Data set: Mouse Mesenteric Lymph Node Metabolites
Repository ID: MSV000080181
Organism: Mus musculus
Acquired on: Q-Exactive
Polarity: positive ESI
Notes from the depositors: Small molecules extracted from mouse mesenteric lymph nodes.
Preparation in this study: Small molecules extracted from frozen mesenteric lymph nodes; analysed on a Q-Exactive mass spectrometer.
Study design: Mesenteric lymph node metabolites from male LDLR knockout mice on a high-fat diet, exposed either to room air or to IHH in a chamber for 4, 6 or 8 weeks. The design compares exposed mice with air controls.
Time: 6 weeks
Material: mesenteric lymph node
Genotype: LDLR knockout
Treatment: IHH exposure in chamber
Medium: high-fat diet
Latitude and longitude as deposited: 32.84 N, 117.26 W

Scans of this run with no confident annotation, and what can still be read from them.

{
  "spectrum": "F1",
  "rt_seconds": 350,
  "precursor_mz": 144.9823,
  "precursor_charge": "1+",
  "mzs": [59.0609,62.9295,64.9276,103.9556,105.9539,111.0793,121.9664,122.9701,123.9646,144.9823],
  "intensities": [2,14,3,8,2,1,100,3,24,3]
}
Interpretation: Reads as inorganic or metal-containing ion.

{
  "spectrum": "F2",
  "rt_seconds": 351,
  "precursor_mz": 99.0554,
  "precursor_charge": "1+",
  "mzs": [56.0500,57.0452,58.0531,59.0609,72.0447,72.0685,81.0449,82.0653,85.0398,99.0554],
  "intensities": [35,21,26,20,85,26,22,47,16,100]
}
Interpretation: Likely formula C4H6N2O ([M+H]+, ion C4H7N2O+).
Peak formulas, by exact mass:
- 99.0554 precursor
- 85.0398 C3H5N2O+
- 81.0449 C4H5N2+
- 72.0447 C3H6NO+
- 57.0452 C2H5N2+
- 56.0500 C3H6N+

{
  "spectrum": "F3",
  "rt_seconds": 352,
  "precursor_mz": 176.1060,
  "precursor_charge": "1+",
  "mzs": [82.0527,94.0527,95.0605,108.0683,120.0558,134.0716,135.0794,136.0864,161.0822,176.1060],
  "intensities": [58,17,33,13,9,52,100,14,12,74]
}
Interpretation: Best ion formula, uncertain: C11H14NO+. The call may need more than this one scan.

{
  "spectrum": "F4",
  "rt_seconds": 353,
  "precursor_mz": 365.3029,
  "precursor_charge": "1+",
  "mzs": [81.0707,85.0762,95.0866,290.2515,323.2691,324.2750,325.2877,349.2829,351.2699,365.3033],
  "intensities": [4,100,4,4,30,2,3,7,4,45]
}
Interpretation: Best ion formula, uncertain: C23H41O3+. The call may need more than this one scan. Some main peaks are unassigned, so the spectrum may be mixed.

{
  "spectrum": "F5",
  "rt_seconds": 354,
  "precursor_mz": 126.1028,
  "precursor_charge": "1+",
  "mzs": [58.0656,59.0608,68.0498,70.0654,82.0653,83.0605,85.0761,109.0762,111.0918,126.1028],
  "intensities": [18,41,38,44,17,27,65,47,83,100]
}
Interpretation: Composition C6H12N3+; not identified further.
Peak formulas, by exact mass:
- 126.1028 precursor
- 109.0762 C6H9N2+
- 85.0761 C4H9N2+
- 83.0605 C4H7N2+
- 82.0653 C5H8N+
- 70.0654 C4H8N+
- 68.0498 C4H6N+
- 59.0608 C2H7N2+
- 58.0656 C3H8N+

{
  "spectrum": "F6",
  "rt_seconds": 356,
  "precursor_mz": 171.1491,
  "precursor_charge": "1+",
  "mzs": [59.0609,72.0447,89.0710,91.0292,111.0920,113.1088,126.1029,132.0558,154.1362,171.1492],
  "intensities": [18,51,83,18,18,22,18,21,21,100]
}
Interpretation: Tentatively 3-Cyclohexyl-1,1-dimethylurea, CN(C)C(=O)NC1CCCCC1 (C9H18N2O, [M+H]+).
Peak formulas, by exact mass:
- 171.1492 precursor
- 111.0920 C6H11N2+
- 89.0710 C3H9N2O+
- 72.0447 C3H6NO+
- 59.0609 C2H7N2+
Ranked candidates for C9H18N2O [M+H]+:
- 3-Cyclohexyl-1,1-dimethylurea, CN(C)C(=O)NC1CCCCC1, p=64%
- none of these, p=36%

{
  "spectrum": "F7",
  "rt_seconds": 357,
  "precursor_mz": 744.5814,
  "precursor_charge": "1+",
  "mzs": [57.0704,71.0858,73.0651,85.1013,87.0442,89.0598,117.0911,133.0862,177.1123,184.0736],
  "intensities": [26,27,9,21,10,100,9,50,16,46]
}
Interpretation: Fragments with one fitting formula: 89.0598 C4H9O2+, 87.0442 C4H7O2+, 85.1013 C6H13+, 71.0858 C5H11+, 57.0704 C4H9+. Commonly read as 89.0598 (polyethylene glycol unit), though other structures fit. No confident formula. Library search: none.

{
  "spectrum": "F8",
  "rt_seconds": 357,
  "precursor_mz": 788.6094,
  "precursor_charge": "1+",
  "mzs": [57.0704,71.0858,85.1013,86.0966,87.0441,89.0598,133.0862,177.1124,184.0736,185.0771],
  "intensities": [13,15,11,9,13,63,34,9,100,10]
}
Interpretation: Fragments with one fitting formula: 89.0598 C4H9O2+, 87.0441 C4H7O2+, 86.0966 C5H12N+, 85.1013 C6H13+, 71.0858 C5H11+, 57.0704 C4H9+. Commonly read as 89.0598 (polyethylene glycol unit), though other structures fit. No confident formula. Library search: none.

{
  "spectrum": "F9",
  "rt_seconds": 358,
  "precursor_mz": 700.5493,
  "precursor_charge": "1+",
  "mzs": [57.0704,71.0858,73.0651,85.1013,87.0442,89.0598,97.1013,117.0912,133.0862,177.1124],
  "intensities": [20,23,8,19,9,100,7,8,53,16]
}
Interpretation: Fragments with one fitting formula: 97.1013 C7H13+, 89.0598 C4H9O2+, 87.0442 C4H7O2+, 85.1013 C6H13+, 71.0858 C5H11+, 57.0704 C4H9+. Commonly read as 89.0598 (polyethylene glycol unit), though other structures fit. No confident formula. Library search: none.

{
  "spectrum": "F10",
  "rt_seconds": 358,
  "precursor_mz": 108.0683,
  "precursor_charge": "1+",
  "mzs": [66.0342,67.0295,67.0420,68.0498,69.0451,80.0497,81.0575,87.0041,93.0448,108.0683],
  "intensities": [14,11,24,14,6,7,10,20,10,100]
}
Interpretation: Mass differences fit HCN to 81.0575. Fragments with one fitting formula: 93.0448 C5H5N2+, 80.0497 C5H6N+, 69.0451 C3H5N2+, 68.0498 C4H6N+, 67.0295 C3H3N2+, 66.0342 C4H4N+. No confident formula. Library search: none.

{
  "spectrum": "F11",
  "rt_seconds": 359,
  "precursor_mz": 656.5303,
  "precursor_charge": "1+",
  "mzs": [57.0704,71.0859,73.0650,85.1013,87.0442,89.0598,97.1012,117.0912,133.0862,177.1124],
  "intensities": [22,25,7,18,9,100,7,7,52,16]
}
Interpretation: [M+NH4]+ of C34H70O10; probably CCCCCCCCCCCCCCCCOCCOCCOCCOCCOCCOCCOCCOCCOCCO or a near isomer.
Peak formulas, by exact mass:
- 117.0912 C6H13O2+
- 97.1012 C7H13+
- 87.0442 C4H7O2+
- 85.1013 C6H13+
- 73.0650 C4H9O+
- 71.0859 C5H11+
- 57.0704 C4H9+
Ranked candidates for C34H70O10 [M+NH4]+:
- CCCCCCCCCCCCCCCCOCCOCCOCCOCCOCCOCCOCCOCCOCCO, p=71%
- none of these, p=29%

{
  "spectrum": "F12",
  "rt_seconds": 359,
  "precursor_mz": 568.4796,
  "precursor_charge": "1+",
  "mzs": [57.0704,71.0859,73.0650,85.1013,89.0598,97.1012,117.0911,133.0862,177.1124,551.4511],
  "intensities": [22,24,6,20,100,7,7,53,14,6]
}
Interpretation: Tentatively CCCCCCCCCCCCCCCCOCCOCCOCCOCCOCCOCCOCCO or a related isomer (C30H62O8, [M+NH4]+).
Peak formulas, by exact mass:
- 551.4511 C30H63O8+
- 117.0911 C6H13O2+
- 97.1012 C7H13+
- 85.1013 C6H13+
- 73.0650 C4H9O+
- 71.0859 C5H11+
- 57.0704 C4H9+
Ranked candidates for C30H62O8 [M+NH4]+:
- CCCCCCCCCCCCCCCCOCCOCCOCCOCCOCCOCCOCCO, p=65%
- none of these, p=35%

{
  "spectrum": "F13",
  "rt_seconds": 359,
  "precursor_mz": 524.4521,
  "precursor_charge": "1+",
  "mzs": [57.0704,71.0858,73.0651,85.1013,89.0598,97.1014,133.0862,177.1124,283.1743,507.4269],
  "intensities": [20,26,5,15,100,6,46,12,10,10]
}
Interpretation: Tentatively CCCCCCCCCCCCCCCCOCCOCCOCCOCCOCCOCCO or a related isomer (C28H58O7, [M+NH4]+).
Peak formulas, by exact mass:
- 507.4269 C28H59O7+
- 283.1743 C12H27O7+
- 97.1014 C7H13+
- 85.1013 C6H13+
- 73.0651 C4H9O+
- 71.0858 C5H11+
- 57.0704 C4H9+
Ranked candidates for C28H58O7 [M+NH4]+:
- CCCCCCCCCCCCCCCCOCCOCCOCCOCCOCCOCCO, p=65%
- none of these, p=35%

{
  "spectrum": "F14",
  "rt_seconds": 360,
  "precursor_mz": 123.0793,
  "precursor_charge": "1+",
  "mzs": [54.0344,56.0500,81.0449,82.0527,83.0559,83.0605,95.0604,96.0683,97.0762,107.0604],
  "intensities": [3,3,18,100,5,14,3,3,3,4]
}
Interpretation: Fragments with one fitting formula: 83.0605 C4H7N2+, 81.0449 C4H5N2+. No confident formula. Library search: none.

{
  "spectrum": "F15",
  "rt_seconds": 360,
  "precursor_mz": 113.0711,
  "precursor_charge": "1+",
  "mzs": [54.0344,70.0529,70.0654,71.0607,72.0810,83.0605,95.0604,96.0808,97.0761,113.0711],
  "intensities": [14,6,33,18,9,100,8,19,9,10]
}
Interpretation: Likely formula C5H8N2O ([M+H]+, ion C5H9N2O+).
Peak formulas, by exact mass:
- 113.0711 precursor
- 95.0604 C5H7N2+
- 83.0605 C4H7N2+
- 71.0607 C3H7N2+
- 70.0654 C4H8N+
- 54.0344 C3H4N+

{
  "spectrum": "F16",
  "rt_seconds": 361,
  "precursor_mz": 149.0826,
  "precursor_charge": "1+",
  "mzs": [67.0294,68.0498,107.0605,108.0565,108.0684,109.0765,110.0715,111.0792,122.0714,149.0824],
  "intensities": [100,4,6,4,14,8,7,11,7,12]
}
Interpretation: Likely formula C7H8N4 ([M+H]+, ion C7H9N4+).
Peak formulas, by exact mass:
- 149.0824 precursor
- 122.0714 C6H8N3+
- 110.0715 C5H8N3+
- 109.0765 C6H9N2+
- 108.0684 C6H8N2+•
- 108.0565 C5H6N3+
- 107.0605 C6H7N2+
- 68.0498 C4H6N+
- 67.0294 C3H3N2+
Ranked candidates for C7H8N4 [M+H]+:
- (2,6-dimethylpyrimidin-4-yl)cyanamide, Cc1cc(NC#N)nc(C)n1, p=22%
- (4,6-Dimethylpyrimidin-2-yl)cyanamide, Cc1cc(C)nc(NC#N)n1, p=14%
- 5,7-dimethyl-[1,2,4]triazolo[1,5-a]pyrimidine, Cc1cc(C)n2ncnc2n1, p=10%
- none of these, p=54%

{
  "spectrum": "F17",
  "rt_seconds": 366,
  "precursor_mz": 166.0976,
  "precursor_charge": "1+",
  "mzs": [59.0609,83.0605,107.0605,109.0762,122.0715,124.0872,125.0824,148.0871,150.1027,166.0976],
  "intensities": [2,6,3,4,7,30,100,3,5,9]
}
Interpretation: Best ion formula, uncertain: C8H12N3O+. The call may need more than this one scan.

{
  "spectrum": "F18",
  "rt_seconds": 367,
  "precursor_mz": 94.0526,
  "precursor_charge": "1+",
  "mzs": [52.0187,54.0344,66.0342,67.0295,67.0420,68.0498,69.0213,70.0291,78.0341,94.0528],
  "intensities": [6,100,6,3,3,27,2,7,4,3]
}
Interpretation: Fragments with one fitting formula: 66.0342 C4H4N+, 54.0344 C3H4N+, 52.0187 C3H2N+. No confident formula. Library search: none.

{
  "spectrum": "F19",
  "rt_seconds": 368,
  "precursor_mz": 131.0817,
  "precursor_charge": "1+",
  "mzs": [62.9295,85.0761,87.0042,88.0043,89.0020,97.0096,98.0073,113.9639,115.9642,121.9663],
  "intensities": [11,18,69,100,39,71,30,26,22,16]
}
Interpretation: Best ion formula, uncertain: C5H11N2O2+. Some main peaks are unassigned, so the spectrum may be mixed.

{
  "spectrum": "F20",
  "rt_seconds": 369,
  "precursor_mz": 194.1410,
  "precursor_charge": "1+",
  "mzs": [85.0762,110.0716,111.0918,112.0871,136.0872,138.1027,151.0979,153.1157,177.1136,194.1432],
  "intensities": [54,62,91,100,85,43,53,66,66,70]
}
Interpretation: Mass differences fit NH3 to 177.1136. Fragments with one fitting formula: 111.0918 C6H11N2+, 85.0762 C4H9N2+. No confident formula. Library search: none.

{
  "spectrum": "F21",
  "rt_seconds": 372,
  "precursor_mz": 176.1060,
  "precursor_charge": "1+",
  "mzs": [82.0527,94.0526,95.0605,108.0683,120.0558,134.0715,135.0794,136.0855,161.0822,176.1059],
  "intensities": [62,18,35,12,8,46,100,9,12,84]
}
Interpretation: Best ion formula, uncertain: C11H14NO+. The call may need more than this one scan.

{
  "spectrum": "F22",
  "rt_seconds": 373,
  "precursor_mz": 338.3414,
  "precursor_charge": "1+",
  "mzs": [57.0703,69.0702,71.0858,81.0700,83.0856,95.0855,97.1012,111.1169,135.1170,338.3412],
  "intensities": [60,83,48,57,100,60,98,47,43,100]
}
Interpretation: Likely formula C22H43NO ([M+H]+, ion C22H44NO+).
Peak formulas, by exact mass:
- 338.3412 precursor
- 135.1170 C10H15+
- 111.1169 C8H15+
- 97.1012 C7H13+
- 95.0855 C7H11+
- 83.0856 C6H11+
- 81.0700 C6H9+
- 71.0858 C5H11+
- 69.0702 C5H9+
- 57.0703 C4H9+

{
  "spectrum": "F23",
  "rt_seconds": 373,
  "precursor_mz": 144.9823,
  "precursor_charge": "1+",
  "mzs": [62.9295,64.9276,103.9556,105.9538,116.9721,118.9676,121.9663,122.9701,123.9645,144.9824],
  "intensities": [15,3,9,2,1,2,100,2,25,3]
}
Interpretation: Reads as inorganic or metal-containing ion.

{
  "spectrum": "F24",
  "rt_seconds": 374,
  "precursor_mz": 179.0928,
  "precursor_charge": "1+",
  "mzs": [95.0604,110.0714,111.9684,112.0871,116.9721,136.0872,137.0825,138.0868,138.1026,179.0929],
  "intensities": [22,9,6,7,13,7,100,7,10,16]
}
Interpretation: Likely formula C8H10N4O ([M+H]+, ion C8H11N4O+).
Peak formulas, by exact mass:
- 179.0929 precursor
- 137.0825 C6H9N4+
- 136.0872 C7H10N3+
- 112.0871 C5H10N3+
- 110.0714 C5H8N3+
- 95.0604 C5H7N2+

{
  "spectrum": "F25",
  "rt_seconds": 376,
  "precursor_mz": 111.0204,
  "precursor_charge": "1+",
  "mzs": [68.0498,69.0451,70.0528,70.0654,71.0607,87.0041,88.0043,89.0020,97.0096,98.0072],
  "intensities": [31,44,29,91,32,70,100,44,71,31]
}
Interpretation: No confident formula. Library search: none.

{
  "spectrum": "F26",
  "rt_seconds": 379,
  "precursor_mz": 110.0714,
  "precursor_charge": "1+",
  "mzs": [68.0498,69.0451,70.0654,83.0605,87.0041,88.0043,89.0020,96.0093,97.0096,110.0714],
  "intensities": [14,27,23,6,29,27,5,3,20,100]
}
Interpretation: Composition C5H8N3+; not identified further. A better scan would help confirm this.

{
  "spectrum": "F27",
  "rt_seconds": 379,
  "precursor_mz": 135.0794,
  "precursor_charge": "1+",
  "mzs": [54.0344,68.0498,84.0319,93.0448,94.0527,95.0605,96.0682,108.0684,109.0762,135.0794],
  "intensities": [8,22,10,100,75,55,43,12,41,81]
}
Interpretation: Mass differences fit HCN to 108.0684. Fragments with one fitting formula: 95.0605 C5H7N2+, 93.0448 C5H5N2+, 68.0498 C4H6N+. No confident formula. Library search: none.

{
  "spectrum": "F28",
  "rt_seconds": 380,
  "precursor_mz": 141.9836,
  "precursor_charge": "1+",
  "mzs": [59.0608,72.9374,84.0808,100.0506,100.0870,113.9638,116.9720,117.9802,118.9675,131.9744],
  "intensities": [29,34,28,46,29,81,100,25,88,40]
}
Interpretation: No confident formula. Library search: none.

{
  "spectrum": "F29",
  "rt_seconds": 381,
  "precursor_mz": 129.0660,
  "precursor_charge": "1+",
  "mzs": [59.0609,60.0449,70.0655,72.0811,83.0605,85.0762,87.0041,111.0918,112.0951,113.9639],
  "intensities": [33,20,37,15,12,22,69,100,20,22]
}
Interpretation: Likely formula C5H8N2O2 ([M+H]+, ion C5H9N2O2+). Some main peaks are unassigned, so the spectrum may be mixed.

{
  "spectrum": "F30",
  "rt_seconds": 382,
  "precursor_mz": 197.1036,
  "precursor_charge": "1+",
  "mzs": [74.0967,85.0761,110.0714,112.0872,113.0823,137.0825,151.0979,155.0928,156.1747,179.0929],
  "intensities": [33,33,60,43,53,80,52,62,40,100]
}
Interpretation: Best ion formula, uncertain: C8H13N4O2+.
Peak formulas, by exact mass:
- 179.0929 C8H11N4O+
- 155.0928 C6H11N4O+
- 151.0979 C7H11N4+
- 137.0825 C6H9N4+
- 113.0823 C4H9N4+
- 112.0872 C5H10N3+
- 110.0714 C5H8N3+
- 85.0761 C4H9N2+

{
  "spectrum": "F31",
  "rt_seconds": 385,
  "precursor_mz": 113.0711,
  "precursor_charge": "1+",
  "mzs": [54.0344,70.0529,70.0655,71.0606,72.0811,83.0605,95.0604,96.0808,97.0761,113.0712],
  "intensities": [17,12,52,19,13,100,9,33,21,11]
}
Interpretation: Likely formula C5H8N2O ([M+H]+, ion C5H9N2O+).
Peak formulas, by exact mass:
- 113.0712 precursor
- 95.0604 C5H7N2+
- 83.0605 C4H7N2+
- 71.0606 C3H7N2+
- 70.0655 C4H8N+
- 54.0344 C3H4N+

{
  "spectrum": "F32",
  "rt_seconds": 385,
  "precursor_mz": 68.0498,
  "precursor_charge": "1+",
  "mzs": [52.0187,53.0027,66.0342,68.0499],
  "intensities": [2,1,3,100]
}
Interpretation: Likely formula C4H5N ([M+H]+, ion C4H6N+).

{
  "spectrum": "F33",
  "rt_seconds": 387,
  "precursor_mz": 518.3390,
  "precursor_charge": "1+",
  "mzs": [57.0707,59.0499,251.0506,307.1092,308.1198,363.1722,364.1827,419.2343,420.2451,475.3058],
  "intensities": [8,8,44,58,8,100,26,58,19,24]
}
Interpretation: Best ion formula, uncertain: C30H49NO4P+.
Peak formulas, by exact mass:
- 419.2343 C24H36O4P+
- 364.1827 C20H29O4P+•
- 363.1722 C20H28O4P+
- 307.1092 C16H20O4P+
- 59.0499 C3H7O+
- 57.0707 C4H9+
Ranked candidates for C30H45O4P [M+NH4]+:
- C=COP(=O)(Oc1ccc(C(C)(C)C)cc1C(C)(C)C)Oc1ccc(C(C)(C)C)cc1C(C)(C)C (in silico), p=18%
- none of these, p=82%

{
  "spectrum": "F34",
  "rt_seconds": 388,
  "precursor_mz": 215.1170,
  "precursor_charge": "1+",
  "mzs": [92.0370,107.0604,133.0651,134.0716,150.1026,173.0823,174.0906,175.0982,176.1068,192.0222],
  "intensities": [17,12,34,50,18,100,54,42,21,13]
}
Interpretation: Fragments with one fitting formula: 107.0604 C6H7N2+. No confident formula. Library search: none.
